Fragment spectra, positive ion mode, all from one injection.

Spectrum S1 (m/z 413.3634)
55.056|0.06
69.071|0.11
81.071|0.06 (C6H9+)
83.086|0.09 (C6H11+)
95.087|0.08 (C7H11+)
97.101|0.09 (C7H13+)
135.116|0.05 (C10H15+)
321.317|0.09 (C22H41O+ (C3H8O3 lost))
395.349|0.16
413.361|1.00 (precursor)
-> Composition C25H49O4+; not identified further. tR 519 s.

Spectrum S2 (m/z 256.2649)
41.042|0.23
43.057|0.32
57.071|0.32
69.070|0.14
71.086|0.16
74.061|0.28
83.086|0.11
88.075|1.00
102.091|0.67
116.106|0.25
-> By mass alone: 88.075 C4H10NO+, 83.086 C6H11+, 74.061 C3H8NO+, 71.086 C5H11+, 69.070 C5H9+. tR 521 s.

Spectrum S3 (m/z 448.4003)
71.087|0.04
81.071|0.05 (C6H9+)
83.087|0.05 (C6H11+)
135.117|0.05 (C10H15+)
149.133|0.04 (C11H17+)
303.306|0.08 (C22H39+)
321.314|0.18 (C22H41O+)
339.326|0.07 (C22H43O2+)
395.350|0.10 (C25H47O3+ (2 H2O + NH3 lost))
413.362|1.00 (C25H49O4+ (H2O + NH3 lost))
-> Tentatively the lipid MG 22:0;O (C25H50O5, [M+NH4]+). tR 521 s.

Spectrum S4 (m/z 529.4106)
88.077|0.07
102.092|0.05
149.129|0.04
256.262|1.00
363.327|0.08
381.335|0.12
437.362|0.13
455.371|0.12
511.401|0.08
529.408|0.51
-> Ion formula probably C30H57O7+. A better scan would help confirm this. Much of the strong signal is not assigned to this ion. tR 521 s.

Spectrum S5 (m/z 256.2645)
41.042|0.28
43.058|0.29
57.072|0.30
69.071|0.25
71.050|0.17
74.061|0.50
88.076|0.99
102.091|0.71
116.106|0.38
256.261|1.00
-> Ranked ion formulas (unconfirmed): C16H34NO+ (72% of fragment height). Top candidate: [M+H]+ of C16H33NO. Assuming C16H34NO+: main product ions: 116.106 C6H14NO+, 102.091 C5H12NO+, 88.076 C4H10NO+, 74.061 C3H8NO+, 71.050 C4H7O+, 69.071 C5H9+. tR 522 s.

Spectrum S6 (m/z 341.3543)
60.081|1.00 (C3H10N+)
67.056|0.38
69.070|0.44 (C5H9+)
77.040|0.34 (C6H5+)
79.054|0.35 (C6H7+)
81.069|0.41 (C6H9+)
83.087|0.54 (C6H11+)
93.067|0.33
95.085|0.29 (C7H11+)
283.274|0.23 (C17H35N2O+ (C4H10 lost))
-> Likely formula C21H45N2O ([M]+, ion C21H45N2O+). A better scan would help confirm this. tR 526 s.

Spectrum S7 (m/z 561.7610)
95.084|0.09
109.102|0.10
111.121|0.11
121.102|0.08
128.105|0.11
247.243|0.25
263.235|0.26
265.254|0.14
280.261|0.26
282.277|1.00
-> By mass alone: 121.102 C9H13+, 109.102 C8H13+. tR 527 s.

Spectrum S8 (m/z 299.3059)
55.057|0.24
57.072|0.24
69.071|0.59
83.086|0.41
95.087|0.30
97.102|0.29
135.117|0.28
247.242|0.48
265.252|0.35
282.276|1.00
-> Likely formula C18H38N2O ([M+H]+, ion C18H39N2O+). tR 527 s.

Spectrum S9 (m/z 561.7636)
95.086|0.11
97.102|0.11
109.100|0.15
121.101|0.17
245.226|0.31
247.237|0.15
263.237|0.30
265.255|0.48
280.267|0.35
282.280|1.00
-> By mass alone: 97.102 C7H13+, 95.086 C7H11+. tR 527 s.

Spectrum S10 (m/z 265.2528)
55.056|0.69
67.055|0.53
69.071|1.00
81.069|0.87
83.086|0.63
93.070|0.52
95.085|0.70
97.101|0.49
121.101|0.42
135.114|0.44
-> Ranked ion formulas (unconfirmed): C18H33O+ (74% of fragment height). Assuming C18H33O+: main product ions: 121.101 C9H13+, 97.101 C7H13+, 95.085 C7H11+, 93.070 C7H9+, 83.086 C6H11+, 81.069 C6H9+, 69.071 C5H9+, 67.055 C5H7+. tR 528 s.

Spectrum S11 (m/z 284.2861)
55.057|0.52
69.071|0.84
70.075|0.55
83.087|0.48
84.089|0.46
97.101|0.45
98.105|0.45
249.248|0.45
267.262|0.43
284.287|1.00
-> Ion formula probably C18H36NO+. The selected precursor is its M+2 isotope peak. tR 528 s.

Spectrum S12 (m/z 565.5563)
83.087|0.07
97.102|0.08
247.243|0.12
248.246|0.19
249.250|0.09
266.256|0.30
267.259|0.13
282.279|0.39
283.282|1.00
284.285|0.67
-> Ion formula probably C36H71N2O2+. The selected precursor is its M+2 isotope peak. tR 530 s.

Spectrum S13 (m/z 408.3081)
81.019|0.37 (CH5O4+)
107.050|0.19 (C7H7O+)
133.065|0.22 (C9H9O+)
150.091|0.12 (C9H12NO+)
178.121|0.13 (C9H17NNaO+)
206.149|0.21
221.178|0.23
250.177|1.00 (C13H25NNaO2+)
266.179|0.17
391.339|0.13
-> Likely formula C22H43NO4 ([M+Na]+, ion C22H43NNaO4+). This ion alone may not settle the call. tR 532 s.

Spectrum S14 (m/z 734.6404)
372.323|0.12 (C20H42N3O3+)
384.326|0.27 (C26H42NO+)
401.355|0.26 (C26H45N2O+)
417.340|0.18 (C27H45O3+)
663.566|0.40 (C40H75N2O5+ (C4H9N lost))
663.596|0.18 (C42H79O5+ (C2H5N3 lost))
681.582|1.00
699.582|0.11
699.611|0.19
717.616|0.85 (C44H81N2O5+ (NH3 lost))
-> Ion formula probably C44H84N3O5+. This ion alone may not settle the call. tR 532 s.

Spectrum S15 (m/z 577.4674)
81.071|0.15 (C6H9+)
83.087|0.16
95.087|0.13 (C7H11+)
97.103|0.26 (C7H13+)
109.101|0.14 (C8H13+)
111.118|0.17 (C8H15+)
296.294|0.45
361.385|0.35
379.394|1.00 (C26H51O+)
415.412|0.22 (C26H55O3+)
-> Likely CC(O)CCCCCCCCCCCCCCCCCCCCCC(O)CCOC1OC(CO)C(O)C(O)C1O or a close isomer (C32H64O8, [M+H]+). Class: Fatty Acyls. tR 533 s.
Structure candidates for C32H64O8 [M+H]+, most likely first: CC(O)CCCCCCCCCCCCCCCCCCCCCC(O)CCOC1OC(CO)C(O)C(O)C1O, p=0.42; other, p=0.58

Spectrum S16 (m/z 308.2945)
55.055|0.49 (C4H7+)
57.070|0.42 (C4H9+)
67.055|1.00 (C5H7+)
79.056|0.40
81.071|0.85 (C6H9+)
83.087|0.40
91.055|0.48 (C7H7+)
93.069|0.94
95.085|0.81 (C7H11+)
109.101|0.72 (C8H13+)
-> Tentatively the lipid FA 20:2 amide (C20H37NO, [M+H]+). tR 534 s.

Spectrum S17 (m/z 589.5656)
81.071|0.08
95.087|0.13 (C7H11+)
109.102|0.09 (C8H13+)
135.117|0.08 (C10H15+)
247.242|0.17 (C18H31+)
265.254|0.17 (C18H33O+)
273.258|0.25 (C20H33+)
282.279|1.00 (C18H36NO+)
291.269|0.60 (C20H35O+)
308.297|0.65 (C20H38NO+)
-> Ion formula probably C38H73N2O2+. tR 534 s.

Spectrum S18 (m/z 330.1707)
91.054|0.39 (C7H7+)
93.072|0.19
105.070|1.00 (C8H9+)
107.049|0.60 (C7H7O+)
121.064|0.24 (C8H9O+)
133.062|0.68
159.077|0.17
163.072|0.41
177.099|0.12
330.167|0.21 (precursor)
-> Tentatively c1cc(OCC2CO2)ccc1Cc1ccc(OCC2CO2)cc1 or a related isomer (C19H20O4, [M+NH4]+). Class: Benzene and substituted derivatives. tR 537 s.
Structure candidates for C19H20O4 [M+NH4]+, most likely first: c1cc(OCC2CO2)ccc1Cc1ccc(OCC2CO2)cc1, p=0.30; c1ccc(OCC2CO2)c(Cc2ccccc2OCC2CO2)c1, p=0.12; c1ccc(OCC2CO2)c(Cc2ccc(OCC3CO3)cc2)c1, p=0.07; other, p=0.51

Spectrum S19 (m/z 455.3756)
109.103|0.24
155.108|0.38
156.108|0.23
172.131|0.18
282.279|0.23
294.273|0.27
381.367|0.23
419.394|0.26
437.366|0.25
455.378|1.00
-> Precursor loses H2O to 437.366. tR 537 s.

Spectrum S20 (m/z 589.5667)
81.071|0.08
95.086|0.11 (C7H11+)
97.102|0.09 (C7H13+)
135.117|0.08 (C10H15+)
247.242|0.15 (C18H31+)
265.253|0.19 (C18H33O+)
273.257|0.18 (C20H33+)
282.280|1.00 (C18H36NO+)
291.268|0.61 (C20H35O+)
308.296|0.58 (C20H38NO+)
-> Likely formula C38H72N2O2 ([M+H]+, ion C38H73N2O2+). tR 538 s.

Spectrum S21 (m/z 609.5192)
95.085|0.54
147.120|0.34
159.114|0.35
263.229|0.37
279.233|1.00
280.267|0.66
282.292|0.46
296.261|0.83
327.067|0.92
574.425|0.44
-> Ion formula probably C36H69N2O5+. tR 538 s.

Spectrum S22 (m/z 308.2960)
55.056|0.48
67.055|0.54 (C5H7+)
69.071|0.53 (C5H9+)
79.055|0.41 (C6H7+)
81.071|0.88 (C6H9+)
83.086|0.50 (C6H11+)
95.086|1.00 (C7H11+)
109.100|0.70 (C8H13+)
121.099|0.38
291.264|0.77
-> Likely formula C20H37NO ([M+H]+, ion C20H38NO+). tR 538 s.

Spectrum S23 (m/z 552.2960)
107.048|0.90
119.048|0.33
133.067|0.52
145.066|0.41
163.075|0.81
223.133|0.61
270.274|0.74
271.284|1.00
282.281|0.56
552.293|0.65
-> Ion formula probably C32H42NO7+. A better scan would help confirm this. tR 538 s.

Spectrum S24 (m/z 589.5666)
81.071|0.07 (C6H9+)
95.087|0.11 (C7H11+)
97.102|0.07 (C7H13+)
109.102|0.08 (C8H13+)
247.243|0.14 (C18H31+)
265.253|0.17 (C18H33O+)
273.259|0.18 (C20H33+)
282.280|1.00 (C18H36NO+)
291.269|0.56 (C20H35O+)
308.296|0.54 (C20H38NO+)
-> Likely formula C38H72N2O2 ([M+H]+, ion C38H73N2O2+). tR 539 s.

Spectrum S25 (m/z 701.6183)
131.087|0.03
355.303|0.05 (C25H39O+)
384.326|0.43 (C26H42NO+)
385.334|0.03
401.352|0.34 (C26H45N2O+)
665.598|1.00 (C44H77N2O2+ (2 H2O lost))
666.607|0.04
683.598|0.18
683.645|0.03
701.619|0.31 (precursor)
-> Tentatively CCCCCCC(O)CCCCCCCCCCC(=O)NCc1cccc(CNC(=O)CCCCCCCCCCC(O)CCCCCC)c1 or a related isomer (C44H80N2O4, [M+H]+). Class: Fatty Acyls. tR 539 s.
Structure candidates for C44H80N2O4 [M+H]+, most likely first: CCCCCCC(O)CCCCCCCCCCC(=O)NCc1cccc(CNC(=O)CCCCCCCCCCC(O)CCCCCC)c1, p=0.55; CCCCCCC(O)CCCCCCCCCCC(=O)NCc1ccc(CNC(=O)CCCCCCCCCCC(O)CCCCCC)cc1, p=0.05; other, p=0.40

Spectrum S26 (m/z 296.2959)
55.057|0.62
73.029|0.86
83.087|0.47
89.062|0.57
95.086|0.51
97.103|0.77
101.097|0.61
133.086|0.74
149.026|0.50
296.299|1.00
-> By mass alone: 95.086 C7H11+, 83.087 C6H11+, 73.029 C3H5O2+. tR 539 s.

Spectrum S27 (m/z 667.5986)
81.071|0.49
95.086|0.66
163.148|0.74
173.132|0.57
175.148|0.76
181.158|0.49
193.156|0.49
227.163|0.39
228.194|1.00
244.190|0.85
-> By mass alone: 163.148 C12H19+, 95.086 C7H11+. tR 540 s.

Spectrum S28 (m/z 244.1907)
55.055|0.91 (C4H7+)
69.071|0.76 (C5H9+)
72.046|0.55 (C3H6NO+)
77.041|0.69
79.053|0.52 (C6H7+)
81.069|1.00 (C6H9+)
83.085|0.60 (C6H11+)
93.067|0.84
95.085|0.81 (C7H11+)
97.101|0.56 (C7H13+)
-> Likely formula C13H25NO3 ([M+H]+, ion C13H26NO3+). tR 540 s.

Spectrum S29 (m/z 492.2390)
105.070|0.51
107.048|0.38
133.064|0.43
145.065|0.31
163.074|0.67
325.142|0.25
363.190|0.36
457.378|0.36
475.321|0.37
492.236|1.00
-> Composition C29H34NO6+; not identified further. A better scan would help confirm this. tR 540 s.

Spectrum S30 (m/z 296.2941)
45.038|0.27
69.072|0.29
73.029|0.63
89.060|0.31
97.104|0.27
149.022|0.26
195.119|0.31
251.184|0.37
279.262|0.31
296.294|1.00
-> Composition C19H38NO+; not identified further. A better scan would help confirm this. Much of the strong signal is not assigned to this ion. tR 541 s.

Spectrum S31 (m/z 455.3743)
81.071|0.08 (C6H9+)
83.087|0.06 (C6H11+)
95.087|0.13
97.102|0.08 (C7H13+)
123.119|0.08
345.318|0.09 (C24H41O+)
363.330|0.14
381.340|0.27 (C24H45O3+ (C3H6O2 lost))
437.362|0.17 (C27H49O4+ (H2O lost))
455.371|1.00 (precursor)
-> Ion formula probably C27H51O5+. tR 541 s.

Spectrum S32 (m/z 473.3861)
69.071|0.11 (C5H9+)
95.088|0.11
97.102|0.09 (C7H13+)
109.103|0.10
121.101|0.13 (C9H13+)
345.314|0.17 (C24H41O+)
363.323|0.13
381.343|0.17
437.364|0.77 (C27H49O4+ (2 H2O lost))
455.373|1.00 (C27H51O5+ (H2O lost))
-> Tentatively the lipid MG 24:1;O2 (C27H52O6, [M+H]+). A better scan would help confirm this. tR 541 s.

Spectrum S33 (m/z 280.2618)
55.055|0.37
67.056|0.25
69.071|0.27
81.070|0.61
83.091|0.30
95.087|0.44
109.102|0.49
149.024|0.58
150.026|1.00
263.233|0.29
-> Composition C18H34NO+; not identified further. A better scan would help confirm this. Much of the strong signal is not assigned to this ion. tR 541 s.

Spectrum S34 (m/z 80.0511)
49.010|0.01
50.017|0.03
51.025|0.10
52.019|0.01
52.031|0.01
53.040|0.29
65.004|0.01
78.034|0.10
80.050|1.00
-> Composition C5H6N+; not identified further. tR 543 s.

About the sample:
Source given for the study: unidentified soil organisms
Instrument: TripleTOF 5600
Study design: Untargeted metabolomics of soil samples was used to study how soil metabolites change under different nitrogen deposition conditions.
Material: soil
Method: positive mode, TripleTOF 5600
Data set: Nitrogen deposition soil samples
Keywords: untargeted soil metabolomics
